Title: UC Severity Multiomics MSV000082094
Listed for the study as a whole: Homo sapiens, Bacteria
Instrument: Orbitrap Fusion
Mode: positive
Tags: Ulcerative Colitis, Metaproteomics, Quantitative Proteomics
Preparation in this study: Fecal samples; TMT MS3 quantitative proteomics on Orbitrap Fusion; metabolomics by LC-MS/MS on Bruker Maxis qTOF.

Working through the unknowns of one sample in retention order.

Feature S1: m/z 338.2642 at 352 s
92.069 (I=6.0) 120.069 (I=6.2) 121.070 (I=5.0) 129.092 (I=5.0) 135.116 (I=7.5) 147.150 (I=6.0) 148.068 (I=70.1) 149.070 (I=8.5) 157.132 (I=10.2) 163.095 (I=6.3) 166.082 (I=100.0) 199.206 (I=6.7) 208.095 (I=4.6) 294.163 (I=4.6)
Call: Fragments with one fitting formula: 147.150 C7H19N2O+, 135.116 C10H15+, 92.069 C3H10NO2+.

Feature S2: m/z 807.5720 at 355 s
127.042 (I=3.2) 155.070 (I=12.4) [C8H11O3+] 173.083 (I=5.0) 223.094 (I=3.2) 227.111 (I=3.0) 371.186 (I=4.2) [C22H27O5+] 413.264 (I=100.0) 414.267 (I=31.2) 415.198 (I=4.5) 415.281 (I=34.3) 416.281 (I=5.7) 417.281 (I=5.6)
Call: Ion formula probably C48H80NaO8+. A better scan would help confirm this. Confidence 0.76.
Structure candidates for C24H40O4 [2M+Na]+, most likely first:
9% ChenoDeoxyCholic acid, CC(CCC(=O)O)C1CCC2C3C(O)CC4CC(O)CCC4(C)C3CCC12C
6% Hyodeoxycholic acid, CC(CCC(=O)O)C1CCC2C3CC(O)C4CC(O)CCC4(C)C3CCC12C
5% CC(CCC(=O)O)C1CCC2C3CCC4CC(O)CCC4(C)C3C(O)CC12C
80% other

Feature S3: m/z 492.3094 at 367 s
121.104 (I=13.3) 133.104 (I=21.1) 135.115 (I=15.3) [C10H15+] 147.116 (I=33.2) [C11H15+] 149.133 (I=14.8) [C11H17+] 152.036 (I=17.9) 161.132 (I=14.3) [C12H17+] 187.144 (I=19.7) 189.161 (I=14.7) [C14H21+] 201.161 (I=24.3) 215.178 (I=35.7) [C16H23+] 218.080 (I=44.8) [C12H12NO3+] 229.188 (I=14.2) 236.089 (I=100.0) [C12H14NO4+] 237.090 (I=12.6) 250.107 (I=14.3) [C13H16NO4+] 297.250 (I=16.2) 339.265 (I=22.6) [C24H35O+ loss of C7H7NO3]
Call: C31H42NO4+; most likely C31H45NO6 as [M+H-2H2O]+. No structure assigned. Likely class: Steroids and steroid derivatives. Confidence 0.79.
Structure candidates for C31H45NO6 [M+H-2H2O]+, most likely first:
12% CC(CCC(=O)Nc1ccc(O)c(C(=O)O)c1)C1CCC2C3CCC4CC(O)CCC4(C)C3CC(O)C12C (in silico)
5% CC(CCC(=O)Nc1ccc(O)c(C(=O)O)c1)C1CCC2C3C(O)CC4CC(O)CCC4(C)C3CCC12C
83% other

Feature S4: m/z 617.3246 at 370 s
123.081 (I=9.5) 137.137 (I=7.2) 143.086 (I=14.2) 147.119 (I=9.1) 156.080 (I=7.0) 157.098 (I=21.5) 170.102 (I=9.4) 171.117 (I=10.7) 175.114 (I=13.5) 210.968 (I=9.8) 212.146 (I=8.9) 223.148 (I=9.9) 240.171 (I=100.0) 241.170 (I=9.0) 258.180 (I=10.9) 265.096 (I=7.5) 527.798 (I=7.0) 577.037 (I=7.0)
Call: Fragments with one fitting formula: 171.117 C13H15+, 156.080 C11H10N+, 123.081 C8H11O+.

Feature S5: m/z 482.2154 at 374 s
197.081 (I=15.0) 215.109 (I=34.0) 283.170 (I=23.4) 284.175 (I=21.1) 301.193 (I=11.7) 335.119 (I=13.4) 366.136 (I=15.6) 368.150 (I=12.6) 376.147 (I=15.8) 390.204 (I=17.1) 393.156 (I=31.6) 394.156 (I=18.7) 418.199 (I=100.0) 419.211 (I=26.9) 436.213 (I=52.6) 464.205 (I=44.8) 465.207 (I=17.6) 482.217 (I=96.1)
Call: Precursor loses H2O to 464.205, CH2O2 to 436.213, CH2O2 + H2O to 418.199.

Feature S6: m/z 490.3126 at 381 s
95.086 (I=8.2) [C7H11+] 107.087 (I=5.7) [C8H11+] 136.039 (I=18.4) [C7H6NO2+] 148.041 (I=6.0) 149.138 (I=7.5) 166.053 (I=6.7) 180.030 (I=5.7) [C8H6NO4+] 188.104 (I=6.8) 189.167 (I=5.8) 201.162 (I=14.9) [C15H21+] 219.206 (I=5.7) 242.116 (I=30.1) [C15H16NO2+] 242.151 (I=13.3) 260.125 (I=6.6) 326.244 (I=9.4) 354.242 (I=30.9) [C23H32NO2+ loss of C5H12O4] 372.252 (I=100.0) [C23H34NO3+ loss of C5H10O3] 373.251 (I=27.3) [C27H33O+ loss of CH11NO5]
Call: Ion formula probably C28H44NO6+. Confidence 0.54.

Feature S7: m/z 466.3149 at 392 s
98.037 (I=5.8) 104.054 (I=7.0) 106.048 (I=6.0) [C3H8NO3+] 115.078 (I=5.9) 134.056 (I=6.2) 135.076 (I=9.2) 137.139 (I=5.6) 147.117 (I=6.2) [C11H15+] 151.072 (I=14.0) 155.035 (I=6.0) [C7H7O4+] 183.112 (I=5.4) 191.073 (I=5.7) 274.145 (I=5.6) 330.242 (I=60.4) [C21H32NO2+ loss of C5H12O4] 331.231 (I=7.5) 348.251 (I=100.0) [C21H34NO3+ loss of C5H10O3] 349.255 (I=20.4) 421.291 (I=5.6) [C25H41O5+ loss of CH3NO]
Call: C26H44NO6+; most likely C26H43NO6 as [M+H]+. No structure assigned. Confidence 0.75.

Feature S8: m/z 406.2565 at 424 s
79.053 (I=5.3) [C6H7+] 95.084 (I=15.3) [C7H11+] 97.104 (I=11.0) 107.085 (I=12.7) [C8H11+] 108.044 (I=7.8) [C6H6NO+] 109.045 (I=7.5) 113.093 (I=33.1) 119.080 (I=9.1) 121.059 (I=7.3) 134.021 (I=6.3) 135.115 (I=6.1) [C10H15+] 136.037 (I=100.0) [C7H6NO2+] 137.043 (I=12.5) 147.117 (I=11.9) [C11H15+] 154.047 (I=39.7) 174.047 (I=5.9) 235.186 (I=5.7) 388.247 (I=8.1) [C23H34NO4+ loss of H2O]
Call: C23H36NO5+; most likely C23H35NO5 as [M+H]+. No structure assigned. Confidence 0.77.
Structure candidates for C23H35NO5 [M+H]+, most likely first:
11% CCCCCCCCCCCCCC(=O)CC(=O)OCc1cccc([N+](=O)[O-])c1 (in silico)
89% other

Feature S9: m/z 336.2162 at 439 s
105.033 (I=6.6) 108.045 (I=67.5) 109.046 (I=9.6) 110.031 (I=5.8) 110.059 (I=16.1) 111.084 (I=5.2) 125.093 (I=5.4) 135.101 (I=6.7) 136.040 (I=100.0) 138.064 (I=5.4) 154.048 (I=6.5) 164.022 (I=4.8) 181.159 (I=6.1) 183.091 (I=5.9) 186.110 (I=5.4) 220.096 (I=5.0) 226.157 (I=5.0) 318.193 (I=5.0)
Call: The ion is C19H30NO4+. A better scan would help confirm this.

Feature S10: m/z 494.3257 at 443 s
121.100 (I=23.8) [C9H13+] 133.101 (I=22.3) [C10H13+] 135.117 (I=51.8) [C10H15+] 136.037 (I=27.1) [C7H6NO2+] 147.117 (I=23.7) [C11H15+] 149.130 (I=39.6) 154.049 (I=34.2) [C7H8NO3+] 155.011 (I=51.7) 163.109 (I=24.6) 177.127 (I=54.0) [C12H17O+] 187.148 (I=21.6) [C14H19+] 227.178 (I=24.4) [C17H23+] 236.093 (I=100.0) [C12H14NO4+] 241.193 (I=20.5) [C18H25+] 304.157 (I=22.8) 323.275 (I=47.4) [C24H35+ loss of C7H9NO4] 341.289 (I=55.2) 494.332 (I=40.8)
Call: Ion formula probably C31H44NO4+. Confidence 0.89.

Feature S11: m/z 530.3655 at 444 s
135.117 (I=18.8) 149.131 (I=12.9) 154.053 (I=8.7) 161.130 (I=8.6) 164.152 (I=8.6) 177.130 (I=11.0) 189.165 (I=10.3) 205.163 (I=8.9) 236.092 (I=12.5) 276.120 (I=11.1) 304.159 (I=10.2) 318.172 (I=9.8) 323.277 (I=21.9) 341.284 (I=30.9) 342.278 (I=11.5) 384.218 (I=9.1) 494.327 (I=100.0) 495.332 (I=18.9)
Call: C31H49N2O5+; most likely C31H45NO5 as [M+NH4]+. No structure assigned. Likely class: Steroids and steroid derivatives. What was isolated is the M+1 isotope of that ion. Confidence 0.83.

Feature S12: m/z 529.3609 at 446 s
135.115 (I=25.2) [C10H15+] 149.130 (I=24.4) 159.115 (I=19.6) [C12H15+] 163.109 (I=16.8) 163.151 (I=16.6) 177.129 (I=22.2) 181.088 (I=18.2) 189.163 (I=29.8) [C14H21+] 191.148 (I=23.1) 203.180 (I=18.1) [C15H23+] 236.095 (I=43.2) 276.121 (I=22.3) [C15H18NO4+] 316.152 (I=16.4) [C18H22NO4+] 323.275 (I=46.0) [C24H35+] 341.289 (I=75.3) 342.289 (I=16.6) 494.327 (I=100.0) [C31H44NO4+ loss of H2O + NH3] 495.327 (I=20.2)
Call: C31H49N2O5+; most likely C31H45NO5 as [M+NH4]+. No structure assigned. Likely class: Steroids and steroid derivatives. Confidence 0.85.
Structure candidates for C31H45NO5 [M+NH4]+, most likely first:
15% CC(CCC(=O)Nc1ccc(O)c(C(=O)O)c1)C1CCC2C3CCC4CC(O)CCC4(C)C3CCC12C (in silico)
6% CC(CCC(=O)Nc1ccc(O)c(C(=O)O)c1)C1CCC2C3C(O)CC4CCCCC4(C)C3CCC12C
79% other

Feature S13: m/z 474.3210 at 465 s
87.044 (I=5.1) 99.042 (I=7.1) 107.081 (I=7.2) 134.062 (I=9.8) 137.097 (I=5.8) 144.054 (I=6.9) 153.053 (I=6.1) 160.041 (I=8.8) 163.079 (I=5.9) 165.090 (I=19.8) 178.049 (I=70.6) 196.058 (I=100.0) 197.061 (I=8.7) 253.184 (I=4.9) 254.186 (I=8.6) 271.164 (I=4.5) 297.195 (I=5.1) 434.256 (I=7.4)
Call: Fragments with one fitting formula: 137.097 C9H13O+, 87.044 C4H7O2+.

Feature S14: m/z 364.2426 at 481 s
95.085 (I=4.9) [C7H11+] 97.064 (I=3.1) 108.045 (I=25.9) [C6H6NO+] 109.104 (I=4.3) 110.062 (I=24.9) 123.080 (I=3.2) 123.118 (I=3.3) 133.100 (I=3.1) 136.039 (I=100.0) [C7H6NO2+] 137.038 (I=4.8) 154.048 (I=5.7) [C7H8NO3+] 164.031 (I=4.1) 178.044 (I=3.1) 192.993 (I=3.3) 234.148 (I=3.6) 248.132 (I=3.9) 364.238 (I=3.7)
Call: [M+H]+ of C21H33NO4; probably 2-hydroxy-5-(tetradecanoylamino)benzoic acid, CCCCCCCCCCCCCC(=O)Nc1ccc(O)c(C(=O)O)c1 or a near isomer. Confidence 0.74.
Structure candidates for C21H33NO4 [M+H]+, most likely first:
74% 2-hydroxy-5-(tetradecanoylamino)benzoic acid, CCCCCCCCCCCCCC(=O)Nc1ccc(O)c(C(=O)O)c1
26% other

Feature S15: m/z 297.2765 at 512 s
77.043 (I=13.5) 79.056 (I=31.0) 81.070 (I=17.8) [C6H9+] 91.057 (I=48.0) 93.070 (I=100.0) [C7H9+] 95.085 (I=72.6) [C7H11+] 97.066 (I=37.2) [C6H9O+] 97.100 (I=15.3) [C7H13+] 98.069 (I=14.4) 99.082 (I=13.6) 105.072 (I=12.4) 107.086 (I=77.8) [C8H11+ loss of C11H26O2] 109.103 (I=22.4) 111.081 (I=26.1) [C7H11O+ loss of C12H26O] 121.101 (I=57.3) [C9H13+ loss of C10H24O2] 125.097 (I=24.0) 135.116 (I=66.5) [C10H15+ loss of C9H22O2] 153.127 (I=11.9) [C10H17O+ loss of C9H20O]
Call: C19H37O2+; most likely C19H36O2 as [M+H]+. No structure assigned. Confidence 0.72.

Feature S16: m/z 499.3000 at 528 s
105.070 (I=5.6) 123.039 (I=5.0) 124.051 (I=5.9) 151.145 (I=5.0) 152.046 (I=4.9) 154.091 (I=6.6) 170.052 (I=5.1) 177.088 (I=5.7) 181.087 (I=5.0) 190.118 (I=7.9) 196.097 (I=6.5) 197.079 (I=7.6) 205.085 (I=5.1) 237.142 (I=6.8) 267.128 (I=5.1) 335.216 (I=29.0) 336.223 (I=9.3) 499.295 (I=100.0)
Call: Fragments with one fitting formula: 105.070 C8H9+.

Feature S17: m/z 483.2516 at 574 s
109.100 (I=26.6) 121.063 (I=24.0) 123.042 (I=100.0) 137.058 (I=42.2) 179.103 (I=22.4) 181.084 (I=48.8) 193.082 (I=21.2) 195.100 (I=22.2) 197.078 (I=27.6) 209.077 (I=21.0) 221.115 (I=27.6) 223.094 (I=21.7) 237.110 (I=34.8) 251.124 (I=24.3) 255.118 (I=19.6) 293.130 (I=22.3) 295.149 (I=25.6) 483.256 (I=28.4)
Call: No confident match or formula.

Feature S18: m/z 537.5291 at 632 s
121.103 (I=7.3) 123.040 (I=7.2) 125.026 (I=6.8) 177.090 (I=6.2) 207.092 (I=7.2) 235.092 (I=7.7) 235.136 (I=8.6) 237.106 (I=6.1) 251.081 (I=6.3) 263.125 (I=6.2) 275.158 (I=6.1) 279.124 (I=8.8) 281.294 (I=15.2) [C18H37N2+] 282.277 (I=100.0) [C18H36NO+] 283.279 (I=19.3) 295.152 (I=7.0) 299.307 (I=14.0) [C18H39N2O+] 300.307 (I=7.0)
Call: Ion formula probably C34H69N2O2+. A better scan would help confirm this. Confidence 0.74.
Structure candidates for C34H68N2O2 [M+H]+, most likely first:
25% N-[2-(hexadecanoylamino)ethyl]hexadecanamide, CCCCCCCCCCCCCCCC(=O)NCCNC(=O)CCCCCCCCCCCCCCC
75% other

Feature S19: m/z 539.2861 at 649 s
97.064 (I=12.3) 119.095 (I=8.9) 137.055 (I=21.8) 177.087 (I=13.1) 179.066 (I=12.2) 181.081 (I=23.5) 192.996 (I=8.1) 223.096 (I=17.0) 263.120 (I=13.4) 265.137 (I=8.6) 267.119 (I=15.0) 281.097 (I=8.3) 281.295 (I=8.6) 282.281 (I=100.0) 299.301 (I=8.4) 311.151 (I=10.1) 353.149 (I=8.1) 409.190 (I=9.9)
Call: Unknown.

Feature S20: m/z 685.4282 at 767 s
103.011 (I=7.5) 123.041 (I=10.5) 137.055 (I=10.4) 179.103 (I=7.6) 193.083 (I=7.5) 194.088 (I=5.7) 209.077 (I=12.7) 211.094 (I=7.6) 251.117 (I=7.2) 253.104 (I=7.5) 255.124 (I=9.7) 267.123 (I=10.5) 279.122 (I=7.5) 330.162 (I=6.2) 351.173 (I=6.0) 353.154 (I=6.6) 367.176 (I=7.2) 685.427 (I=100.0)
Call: Ion formula probably C42H63NaO4P+. Another ion of the same compound would help confirm this.

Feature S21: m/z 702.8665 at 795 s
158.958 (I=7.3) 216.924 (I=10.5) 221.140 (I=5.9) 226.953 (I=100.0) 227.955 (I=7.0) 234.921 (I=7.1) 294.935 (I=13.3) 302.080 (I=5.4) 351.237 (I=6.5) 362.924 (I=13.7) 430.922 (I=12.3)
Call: Reads as salt cluster ion (C10O10F15Na6+). Confidence 0.64.
